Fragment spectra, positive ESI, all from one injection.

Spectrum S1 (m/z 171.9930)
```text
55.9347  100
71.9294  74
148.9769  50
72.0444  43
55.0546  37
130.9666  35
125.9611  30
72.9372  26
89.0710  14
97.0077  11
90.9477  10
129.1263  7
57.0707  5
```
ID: Likely inorganic or metal-containing ion. (p = 0.80). Elutes at 322 s.

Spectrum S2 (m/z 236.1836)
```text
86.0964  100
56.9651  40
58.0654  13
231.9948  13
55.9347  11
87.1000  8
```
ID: C14H23N2O+; most likely C14H22N2O as [M+H]+. No structure assigned. What was isolated is the M+1 isotope of that ion. (p = 0.91). Elutes at 350 s.

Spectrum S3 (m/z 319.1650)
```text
85.0284  100 [C4H5O2+]
319.1652  78 [C17H23N2O4+ precursor]
130.0652  76 [C9H8N+]
56.9652  74
91.9244  25
53.0390  25 [C4H5+]
250.0062  24
95.0491  22 [C6H7O+]
51.0233  22 [C4H3+]
231.9945  13
60.0811  12 [C3H10N+]
255.0104  9
103.0544  7 [C8H7+]
58.0653  6 [C3H8N+]
83.0584  5
310.8541  5
77.0388  5 [C6H5+]
```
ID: Tentatively C[N+](C)(C)CC(CC(=O)[O-])OC(=O)Cc1c[nH]c2ccccc12 (C17H22N2O4, [M+H]+). (p = 0.56). Elutes at 365 s.
Possible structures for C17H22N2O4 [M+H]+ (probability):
  C[N+](C)(C)CC(CC(=O)[O-])OC(=O)Cc1c[nH]c2ccccc12 56%
  C[N+](C)(C)CC(CC(=O)[O-])OC(=O)Cn1ccc2ccccc21 (in silico) 3%
  other 41%

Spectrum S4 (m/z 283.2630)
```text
85.0284  100 [C4H5O2+]
57.0702  95 [C4H9+]
55.0546  63 [C4H7+]
69.0700  59 [C5H9+]
55.9348  55
56.9652  49
81.0699  39 [C6H9+]
71.0856  34 [C5H11+]
95.0857  33 [C7H11+]
107.0856  29 [C8H11+]
214.9699  27
67.0545  27 [C5H7+]
93.0700  26 [C7H9+]
97.1013  25 [C7H13+]
53.0026  24 [C3HO+]
265.2528  23 [C18H33O+ (H2O lost)]
192.9616  12
83.0855  12 [C6H11+]
232.9809  11
72.9372  11
97.0649  11 [C6H9O+]
53.0389  10 [C4H5+]
```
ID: Probably FA 18:1, C18H34O2, as [M+H]+. (p = 0.89). Elutes at 402 s.

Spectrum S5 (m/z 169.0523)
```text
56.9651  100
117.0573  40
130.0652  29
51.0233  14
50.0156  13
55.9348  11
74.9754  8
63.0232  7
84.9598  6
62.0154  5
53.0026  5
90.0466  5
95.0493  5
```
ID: Reads as calcium adduct ion (CaC5H11N3O+). (p = 0.53). Elutes at 431 s.

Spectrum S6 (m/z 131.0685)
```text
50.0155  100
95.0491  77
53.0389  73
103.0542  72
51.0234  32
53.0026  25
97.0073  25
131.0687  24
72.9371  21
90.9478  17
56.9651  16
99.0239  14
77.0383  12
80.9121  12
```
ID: Formula: undetermined. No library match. Elutes at 431 s.

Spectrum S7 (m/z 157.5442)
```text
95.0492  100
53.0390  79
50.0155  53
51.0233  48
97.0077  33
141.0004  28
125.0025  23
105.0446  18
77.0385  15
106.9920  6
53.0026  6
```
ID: Formula: undetermined. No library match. Elutes at 432 s.

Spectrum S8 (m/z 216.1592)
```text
51.0233  100 [C4H3+]
95.0492  81 [C6H7O+]
53.0390  76 [C4H5+]
50.0155  59 [C4H2+•]
96.0525  32
142.9962  31
142.0040  28
52.0267  27
54.0423  27
160.0221  26
159.0303  26
51.0189  21
57.0702  16 [C4H9+]
105.0448  16
141.0006  15
158.0273  5
143.0058  5
58.0735  5
72.0809  4 [C4H10N+]
```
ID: Ion formula probably C11H22NO3+. (p = 0.76). Elutes at 446 s.

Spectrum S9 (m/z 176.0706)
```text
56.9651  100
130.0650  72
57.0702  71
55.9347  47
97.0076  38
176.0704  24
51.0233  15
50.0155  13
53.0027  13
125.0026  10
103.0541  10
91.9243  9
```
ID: Composition C10H10NO2+; not identified further. Elutes at 478 s.

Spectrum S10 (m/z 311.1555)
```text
109.0449  100 [C7H6F+ fluorobenzyl]
311.1555  79 [C19H20FN2O+ precursor]
83.0291  29 [C5H4F+]
57.0139  15 [C3H2F+]
63.0232  14
262.1027  13 [C18H13FN+ (CH7NO lost)]
116.0495  12 [C8H6N+]
89.0385  8 [C7H5+]
234.0722  8 [C16H9FN+ (C3H11NO lost)]
110.0482  4
```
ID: Likely N-desmethyl-citalopram, CNCCCC1(c2ccc(F)cc2)OCc2cc(C#N)ccc21 (C19H19FN2O, [M+H]+). Likely class: Benzene and substituted derivatives. (p = 0.85). Elutes at 489 s.
Possible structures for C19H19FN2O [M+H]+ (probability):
  N-desmethyl-citalopram, CNCCCC1(c2ccc(F)cc2)OCc2cc(C#N)ccc21 85%
  [C-]#[N+]c1ccc2c(c1)COC2(CCCNC)c1ccc(F)cc1 10%
  other 5%

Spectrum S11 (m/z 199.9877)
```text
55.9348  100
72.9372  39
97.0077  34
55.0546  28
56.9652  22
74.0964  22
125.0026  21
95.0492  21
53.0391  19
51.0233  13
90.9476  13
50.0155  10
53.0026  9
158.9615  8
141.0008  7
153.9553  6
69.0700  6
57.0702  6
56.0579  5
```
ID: Reads as iron adduct ion (FeC5H8N2O3+). (p = 0.50). Elutes at 496 s.

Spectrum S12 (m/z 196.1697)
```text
196.1697  100 [C12H22NO+ precursor]
55.0546  18 [C4H7+]
67.0544  12 [C5H7+]
81.0700  12 [C6H9+]
95.0854  8 [C7H11+]
84.0444  6 [C4H6NO+]
69.0700  4 [C5H9+]
79.0543  3 [C6H7+]
55.0182  3 [C3H3O+]
53.0391  2 [C4H5+]
55.9347  2
109.8445  2
53.0026  2 [C3HO+]
93.0695  2 [C7H9+]
161.0789  2
123.0995  2
91.9227  2
56.0498  1 [C3H6N+]
62.9244  1
```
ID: C12H22NO+; most likely C12H21NO as [M+H]+. No structure assigned. (p = 0.73). Elutes at 540 s.
Possible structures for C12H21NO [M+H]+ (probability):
  5-[(E)-oct-1-enyl]pyrrolidin-2-one, CCCCCCC=CC1CCC(=O)N1 16%
  other 84%

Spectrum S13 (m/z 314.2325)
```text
85.0284  100 [C4H5O2+]
314.2318  52 [C17H32NO4+ precursor]
60.0811  22 [C3H10N+]
56.9652  10
173.1890  6
158.8601  5
240.7924  5
94.9335  5
57.9285  5
```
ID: Ion formula probably C17H32NO4+. Likely class: Fatty Acyls. (p = 0.84). Elutes at 554 s.

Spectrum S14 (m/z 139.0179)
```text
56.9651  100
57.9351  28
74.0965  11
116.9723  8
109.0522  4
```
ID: Likely inorganic or metal-containing ion. (p = 0.80). Elutes at 576 s.

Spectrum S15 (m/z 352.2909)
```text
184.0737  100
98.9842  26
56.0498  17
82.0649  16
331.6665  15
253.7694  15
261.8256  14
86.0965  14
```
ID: Low-mass fragments fit 86.0965 C5H12N+, 82.0649 C5H8N+, 56.0498 C3H6N+. Formula: undetermined. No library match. Elutes at 584 s.

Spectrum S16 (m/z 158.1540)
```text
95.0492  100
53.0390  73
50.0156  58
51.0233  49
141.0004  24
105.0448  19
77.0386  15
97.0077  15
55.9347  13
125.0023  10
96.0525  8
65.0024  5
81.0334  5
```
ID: Ion formula probably C9H20NO+. This spectrum alone may not be enough to confirm it. Elutes at 585 s.

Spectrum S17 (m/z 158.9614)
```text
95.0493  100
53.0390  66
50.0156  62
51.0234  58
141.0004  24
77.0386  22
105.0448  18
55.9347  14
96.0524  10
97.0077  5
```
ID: Formula: undetermined. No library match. Elutes at 639 s.

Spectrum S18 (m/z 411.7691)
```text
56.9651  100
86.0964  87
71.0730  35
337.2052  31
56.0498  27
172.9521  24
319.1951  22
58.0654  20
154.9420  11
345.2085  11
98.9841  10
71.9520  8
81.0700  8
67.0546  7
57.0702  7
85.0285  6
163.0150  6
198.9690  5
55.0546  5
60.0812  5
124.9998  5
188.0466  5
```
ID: Low-mass fragments fit 86.0964 C5H12N+, 85.0285 C4H5O2+, 81.0700 C6H9+, 67.0546 C5H7+, 60.0812 C3H10N+, 58.0654 C3H8N+, 57.0702 C4H9+, 56.0498 C3H6N+, 55.0546 C4H7+. Formula: undetermined. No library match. Elutes at 675 s.

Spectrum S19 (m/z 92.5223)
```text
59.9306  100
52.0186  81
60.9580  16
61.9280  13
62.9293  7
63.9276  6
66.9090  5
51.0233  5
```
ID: Formula: undetermined. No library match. Elutes at 697 s.

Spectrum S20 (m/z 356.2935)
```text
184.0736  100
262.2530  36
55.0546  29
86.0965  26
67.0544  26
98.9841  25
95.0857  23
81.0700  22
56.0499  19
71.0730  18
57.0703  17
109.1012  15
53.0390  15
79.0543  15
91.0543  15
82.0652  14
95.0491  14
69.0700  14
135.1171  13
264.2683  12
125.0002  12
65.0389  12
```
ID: Low-mass fragments fit 135.1171 C10H15+, 109.1012 C8H13+, 95.0857 C7H11+, 95.0491 C6H7O+, 91.0543 C7H7+, 86.0965 C5H12N+, 82.0652 C5H8N+, 81.0700 C6H9+, 79.0543 C6H7+, 69.0700 C5H9+, 67.0544 C5H7+, 65.0389 C5H5+, 57.0703 C4H9+, 56.0499 C3H6N+, 55.0546 C4H7+, 53.0390 C4H5+. Formula: undetermined. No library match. Elutes at 701 s.

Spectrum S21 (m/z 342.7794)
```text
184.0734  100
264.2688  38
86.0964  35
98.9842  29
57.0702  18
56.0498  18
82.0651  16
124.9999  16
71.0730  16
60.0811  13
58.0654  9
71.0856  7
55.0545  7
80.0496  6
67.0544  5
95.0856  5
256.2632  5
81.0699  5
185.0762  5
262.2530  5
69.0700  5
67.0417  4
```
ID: Low-mass fragments fit 95.0856 C7H11+, 86.0964 C5H12N+, 82.0651 C5H8N+, 80.0496 C5H6N+, 71.0856 C5H11+, 67.0544 C5H7+, 60.0811 C3H10N+, 58.0654 C3H8N+, 57.0702 C4H9+, 56.0498 C3H6N+, 55.0545 C4H7+. Formula: undetermined. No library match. Elutes at 710 s.

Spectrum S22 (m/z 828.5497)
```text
86.0965  100 [C5H12N+]
91.9242  36
71.0730  36
828.5490  35 [C46H80NNaO8P+ precursor]
91.0543  16 [C7H7+]
67.0545  13 [C5H7+]
184.0739  11
79.0545  10 [C6H7+]
303.0242  7 [C9H13NaO8P+]
191.0329  7
148.0733  7 [C7H11NNaO+]
420.9754  6
71.0860  6 [C5H11+]
81.0699  6 [C6H9+]
76.0529  5
```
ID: Probably PC 38:6, C46H80NO8P, as [M+Na]+. Another ion of the same compound would help confirm this. (p = 0.72). Elutes at 722 s.

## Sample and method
Organism: Homo sapiens
Mass spectrometer: Q Exactive
Material: plasma
Clinical group: first episode psychosis
Title: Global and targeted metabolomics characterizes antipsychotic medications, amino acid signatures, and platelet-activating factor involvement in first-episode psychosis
